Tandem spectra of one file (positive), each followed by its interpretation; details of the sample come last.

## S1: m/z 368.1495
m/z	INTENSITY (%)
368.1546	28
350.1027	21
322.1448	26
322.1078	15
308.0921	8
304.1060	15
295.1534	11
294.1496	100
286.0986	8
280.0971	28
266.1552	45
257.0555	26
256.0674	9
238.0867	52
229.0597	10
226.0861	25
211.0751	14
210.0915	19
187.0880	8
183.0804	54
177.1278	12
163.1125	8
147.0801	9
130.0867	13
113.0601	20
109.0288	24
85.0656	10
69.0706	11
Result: Tentative composition C21H22NO5+. Confidence 0.81. RT = 721 s.
Assigned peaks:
  m/z 69.0706 C5H9+
  m/z 85.0656 C5H9O+
  m/z 109.0288 C6H5O2+
  m/z 113.0601 C6H9O2+
  m/z 130.0867 C6H12NO2+
  m/z 163.1125 C11H15O+
  m/z 177.1278 C12H17O+
  m/z 183.0804 C13H11O+
  m/z 210.0915 C14H12NO+
  m/z 238.0867 C15H12NO2+
  m/z 266.1552 C18H20NO+
  m/z 280.0971 C17H14NO3+ loss of C4H8O2
  m/z 294.1496 C19H20NO2+ loss of C2H2O3
  m/z 308.0921 C18H14NO4+ loss of C3H8O
  m/z 322.1078 C19H16NO4+ loss of C2H6O
  m/z 322.1448 C20H20NO3+ loss of CH2O2
  m/z 368.1546 C21H22NO5+ precursor

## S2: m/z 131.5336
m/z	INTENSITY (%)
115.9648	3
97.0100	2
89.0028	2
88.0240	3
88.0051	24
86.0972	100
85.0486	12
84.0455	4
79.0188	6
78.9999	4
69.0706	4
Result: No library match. No confident formula. RT = 721 s

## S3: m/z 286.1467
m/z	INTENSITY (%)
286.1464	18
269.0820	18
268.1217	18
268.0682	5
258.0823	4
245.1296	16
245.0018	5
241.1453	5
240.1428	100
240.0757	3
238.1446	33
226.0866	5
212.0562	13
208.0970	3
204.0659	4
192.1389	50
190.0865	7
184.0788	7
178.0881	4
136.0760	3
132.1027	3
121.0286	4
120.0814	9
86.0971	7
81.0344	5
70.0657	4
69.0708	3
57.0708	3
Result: Tentative composition C14H24NO3S+. Confidence 0.58. RT = 721 s.
Assigned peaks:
  m/z 81.0344 C5H5O+
  m/z 86.0971 C5H12N+
  m/z 120.0814 C8H10N+
  m/z 190.0865 C11H12NO2+ loss of C3H12OS
  m/z 192.1389 C12H18NO+ loss of C2H6O2S
  m/z 238.1446 C13H20NO3+ loss of CH4S
  m/z 240.1428 C13H22NOS+ loss of CH2O2
  m/z 286.1464 C14H24NO3S+ precursor

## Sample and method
Source given for the study: cereal vinegar sediment (food)
Instrument: Q Exactive HF-X
Extract: 80% methanol
Method: positive mode, HSS T3, Q Exactive HF-X
Material: cereal vinegar sediment
Project: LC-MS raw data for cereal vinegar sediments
